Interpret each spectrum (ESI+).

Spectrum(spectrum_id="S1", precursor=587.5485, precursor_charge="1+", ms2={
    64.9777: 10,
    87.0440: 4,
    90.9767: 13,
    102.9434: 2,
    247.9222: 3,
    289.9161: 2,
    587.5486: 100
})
Reads as inorganic or metal-containing ion. It comes off at 7.7 min.

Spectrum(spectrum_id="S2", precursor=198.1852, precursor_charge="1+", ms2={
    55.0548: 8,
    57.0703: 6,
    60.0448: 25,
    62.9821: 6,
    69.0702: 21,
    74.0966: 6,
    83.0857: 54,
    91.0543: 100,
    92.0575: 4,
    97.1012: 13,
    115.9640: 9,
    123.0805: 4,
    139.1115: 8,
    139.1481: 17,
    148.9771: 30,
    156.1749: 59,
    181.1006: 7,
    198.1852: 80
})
C12H24NO+; most likely C12H23NO as [M+H]+. No structure assigned. It comes off at 7.7 min.
Assigned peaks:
- 55.0548 C4H7+ (loss of C8H17NO)
- 57.0703 C4H9+ (loss of C8H15NO)
- 60.0448 C2H6NO+ (loss of C10H18)
- 69.0702 C5H9+ (loss of C7H15NO)
- 74.0966 C4H12N+ (loss of C8H12O)
- 83.0857 C6H11+ (loss of C6H13NO)
- 91.0543 C7H7+ (loss of C5H17NO)
- 97.1012 C7H13+ (loss of C5H11NO)
- 139.1115 C9H15O+ (loss of C3H9N)
- 139.1481 C10H19+ (loss of C2H5NO)
- 156.1749 C10H22N+ (loss of C2H2O)
- 198.1852 C12H24NO+ precursor

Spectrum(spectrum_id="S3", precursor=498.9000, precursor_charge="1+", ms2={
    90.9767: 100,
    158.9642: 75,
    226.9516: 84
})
Likely salt cluster ion: C7H3O10F6Na6+. It comes off at 7.7 min.

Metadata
Source: Homo sapiens
MS platform: Q Exactive
Preparation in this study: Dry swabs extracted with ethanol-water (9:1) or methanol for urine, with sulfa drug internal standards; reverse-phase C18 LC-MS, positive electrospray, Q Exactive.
This injection: run type: standard; method: C18 positive ESI, Q Exactive; material: standard mix of compounds
Study: Amerindians UrbanizationGradient
Tags: feces, urine, skin, urban
